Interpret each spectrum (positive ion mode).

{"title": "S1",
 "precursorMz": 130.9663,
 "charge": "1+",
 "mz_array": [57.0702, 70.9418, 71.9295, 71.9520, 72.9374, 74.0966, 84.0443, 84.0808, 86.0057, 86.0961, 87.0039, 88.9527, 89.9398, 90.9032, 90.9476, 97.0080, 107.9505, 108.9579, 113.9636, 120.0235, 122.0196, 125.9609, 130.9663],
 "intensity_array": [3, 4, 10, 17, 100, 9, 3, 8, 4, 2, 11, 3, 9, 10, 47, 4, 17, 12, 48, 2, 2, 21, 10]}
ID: Likely inorganic or metal-containing ion. (p = 0.80). It comes off at 141 s.

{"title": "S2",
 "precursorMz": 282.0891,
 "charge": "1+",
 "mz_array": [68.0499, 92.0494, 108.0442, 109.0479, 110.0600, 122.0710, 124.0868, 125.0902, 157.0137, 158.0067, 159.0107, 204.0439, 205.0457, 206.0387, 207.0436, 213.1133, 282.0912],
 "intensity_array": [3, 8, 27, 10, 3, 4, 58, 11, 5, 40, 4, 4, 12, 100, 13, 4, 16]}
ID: Fragments with one fitting formula: 124.0868 C6H10N3+, 108.0442 C6H6NO+, 92.0494 C6H6N+. It comes off at 141 s.

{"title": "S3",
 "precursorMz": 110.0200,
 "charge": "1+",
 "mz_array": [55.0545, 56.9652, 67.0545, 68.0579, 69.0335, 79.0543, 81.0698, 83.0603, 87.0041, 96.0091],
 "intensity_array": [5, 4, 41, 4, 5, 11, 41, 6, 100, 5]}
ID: Reads as magnesium adduct ion (MgC2H4N3O+). This scan alone may not settle the call. (p = 0.90). It comes off at 148 s.

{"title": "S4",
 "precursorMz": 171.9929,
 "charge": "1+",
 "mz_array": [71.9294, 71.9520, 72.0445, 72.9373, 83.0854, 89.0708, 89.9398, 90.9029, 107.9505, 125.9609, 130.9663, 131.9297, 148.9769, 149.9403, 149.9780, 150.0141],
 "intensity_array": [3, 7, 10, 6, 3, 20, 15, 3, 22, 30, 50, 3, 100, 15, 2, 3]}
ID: Likely inorganic or metal-containing ion. (p = 0.80). It comes off at 150 s.

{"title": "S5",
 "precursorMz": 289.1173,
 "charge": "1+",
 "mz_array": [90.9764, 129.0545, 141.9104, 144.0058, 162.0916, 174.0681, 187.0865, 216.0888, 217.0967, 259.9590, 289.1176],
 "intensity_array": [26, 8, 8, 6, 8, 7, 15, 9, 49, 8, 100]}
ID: Best ion formula, uncertain: C15H17N2O4+. This scan alone may not settle the call. (p = 0.88). It comes off at 150 s.
Peak assignments: m/z 129.0545 C6H9O3+; m/z 162.0916 C10H12NO+; m/z 174.0681 C11H10O2+•; m/z 187.0865 C11H11N2O+; m/z 216.0888 C12H12N2O2+•; m/z 217.0967 C12H13N2O2+; m/z 289.1176 C15H17N2O4+ (precursor)

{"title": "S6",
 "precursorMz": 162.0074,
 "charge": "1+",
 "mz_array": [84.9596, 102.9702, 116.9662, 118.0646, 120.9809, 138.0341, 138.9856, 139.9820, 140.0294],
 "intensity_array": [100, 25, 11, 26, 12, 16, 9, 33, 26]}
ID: Likely inorganic or metal-containing ion. (p = 0.80). It comes off at 150 s.

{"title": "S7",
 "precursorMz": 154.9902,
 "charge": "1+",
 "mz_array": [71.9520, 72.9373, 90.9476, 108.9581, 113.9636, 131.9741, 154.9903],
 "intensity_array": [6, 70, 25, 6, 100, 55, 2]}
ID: Likely inorganic or metal-containing ion. (p = 0.80). It comes off at 152 s.

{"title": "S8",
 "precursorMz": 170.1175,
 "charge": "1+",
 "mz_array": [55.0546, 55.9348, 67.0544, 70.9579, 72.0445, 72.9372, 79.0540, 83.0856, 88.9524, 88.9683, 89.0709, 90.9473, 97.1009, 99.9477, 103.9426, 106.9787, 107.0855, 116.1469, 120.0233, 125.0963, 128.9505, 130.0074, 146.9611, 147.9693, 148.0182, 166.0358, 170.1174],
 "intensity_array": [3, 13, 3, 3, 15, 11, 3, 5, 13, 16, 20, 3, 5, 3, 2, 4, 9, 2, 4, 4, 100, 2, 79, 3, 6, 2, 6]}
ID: The ion is C9H16NO2+. Some main peaks are unassigned, so the spectrum may be mixed. It comes off at 155 s.

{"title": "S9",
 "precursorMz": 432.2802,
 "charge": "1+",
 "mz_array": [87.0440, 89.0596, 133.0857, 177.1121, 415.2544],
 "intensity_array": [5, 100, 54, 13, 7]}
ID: Likely Nonaethylene glycol, OCCOCCOCCOCCOCCOCCOCCOCCOCCO (C18H38O10, [M+NH4]+). Likely class: Organooxygen compounds. (p = 0.88). It comes off at 156 s.
Candidates for C18H38O10 [M+NH4]+, with the chance of each: Nonaethylene glycol, OCCOCCOCCOCCOCCOCCOCCOCCOCCO, p=0.88; something else, p=0.12
Peak assignments: m/z 87.0440 C4H7O2+; m/z 89.0596 C4H9O2+ (*CCOCCO); m/z 133.0857 C6H13O3+ (*CCOCCOCCO); m/z 177.1121 C8H17O4+ (*CCOCCOCCOCCO); m/z 415.2544 C18H39O10+

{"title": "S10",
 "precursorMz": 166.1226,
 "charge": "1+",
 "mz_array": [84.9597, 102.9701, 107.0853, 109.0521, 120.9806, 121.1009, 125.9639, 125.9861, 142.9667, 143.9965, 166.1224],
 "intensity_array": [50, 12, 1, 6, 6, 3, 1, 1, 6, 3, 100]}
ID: Best ion formula, uncertain: C10H16NO+. It comes off at 157 s.

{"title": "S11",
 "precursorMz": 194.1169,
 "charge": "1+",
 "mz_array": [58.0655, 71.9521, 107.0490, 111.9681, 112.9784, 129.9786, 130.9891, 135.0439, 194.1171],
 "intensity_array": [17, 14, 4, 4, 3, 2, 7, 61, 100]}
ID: Ion C11H16NO2+, likely [M]+ of C11H16NO2; structure open. (p = 0.81). It comes off at 159 s.
Candidates for C11H16NO2 [M]+, with the chance of each: (4-carboxyphenyl)methyl-trimethylazanium, C[N+](C)(C)Cc1ccc(C(=O)O)cc1, p=0.48; (3-carboxyphenyl)methyl-trimethylazanium, C[N+](C)(C)Cc1cccc(C(=O)O)c1, p=0.03; something else, p=0.49
Peak assignments: m/z 58.0655 C3H8N+; m/z 107.0490 C7H7O+; m/z 135.0439 C8H7O2+; m/z 194.1171 C11H16NO2+ (precursor)

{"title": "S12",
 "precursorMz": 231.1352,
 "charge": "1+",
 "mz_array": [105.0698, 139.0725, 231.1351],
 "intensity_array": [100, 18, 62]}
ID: Ion C11H15N6+, likely [M+H]+ of C11H14N6; structure open. Likely class: Benzene and substituted derivatives. This scan alone may not settle the call. (p = 0.75). It comes off at 160 s.
Candidates for C11H14N6 [M+H]+, with the chance of each: 2-N-[(2-methylphenyl)methyl]-1,3,5-triazine-2,4,6-triamine, Cc1ccccc1CNc1nc(N)nc(N)n1, p=0.36; 2-N-[(4-methylphenyl)methyl]-1,3,5-triazine-2,4,6-triamine, Cc1ccc(CNc2nc(N)nc(N)n2)cc1, p=0.03; something else, p=0.61

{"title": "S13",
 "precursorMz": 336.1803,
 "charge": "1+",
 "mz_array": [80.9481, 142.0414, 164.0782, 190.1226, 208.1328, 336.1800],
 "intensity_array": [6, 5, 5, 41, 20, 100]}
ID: Best ion formula, uncertain: C18H26NO5+. (p = 0.54). It comes off at 162 s.
Peak assignments: m/z 142.0414 C10H6O+•; m/z 190.1226 C12H16NO+; m/z 208.1328 C12H18NO2+; m/z 336.1800 C18H26NO5+ (precursor)

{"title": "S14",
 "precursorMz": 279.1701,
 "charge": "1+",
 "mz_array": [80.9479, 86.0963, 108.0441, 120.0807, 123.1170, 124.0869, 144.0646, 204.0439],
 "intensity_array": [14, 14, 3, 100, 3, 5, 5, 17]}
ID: Tentatively H-Leu-Phe-OH, CC(C)CC(N)C(=O)NC(Cc1ccccc1)C(=O)O or a related isomer (C15H22N2O3, [M+H]+). Likely class: Carboxylic acids and derivatives. (p = 0.62). It comes off at 162 s.
Candidates for C15H22N2O3 [M+H]+, with the chance of each: H-Leu-Phe-OH, CC(C)CC(N)C(=O)NC(Cc1ccccc1)C(=O)O, p=0.10; H-Phe-Leu-OH, CC(C)CC(NC(=O)C(N)Cc1ccccc1)C(=O)O, p=0.06; H-Ile-Phe, CCC(C)C(N)C(=O)NC(Cc1ccccc1)C(=O)O, p=0.05; something else, p=0.79
Peak assignments: m/z 86.0963 C5H12N+; m/z 120.0807 C8H10N+; m/z 144.0646 C6H10NO3+

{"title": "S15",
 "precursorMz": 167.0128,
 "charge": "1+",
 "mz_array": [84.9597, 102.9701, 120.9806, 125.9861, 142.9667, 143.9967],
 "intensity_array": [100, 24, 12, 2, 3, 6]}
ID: Likely inorganic or metal-containing ion. (p = 0.80). It comes off at 163 s.

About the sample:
Sample origin: Homo sapiens
Mass spectrometer: Q Exactive
Study design: Human blood plasma metabolomics from healthy volunteers studied under sleep conditions: baseline versus sleep-deprived/restricted (SCD) across two visits. Plasma was sampled at several times of day.
Sample metadata: sampling clock time: 8:05; material: blood plasma; clinical group: healthy baseline; method: C18 positive mode Q Exactive; extract: methanol-water (4:1); time: Visit2
Project: ONR Primary - Human-Plasma
Tags: GNPS, metabolomics, sleep, humans
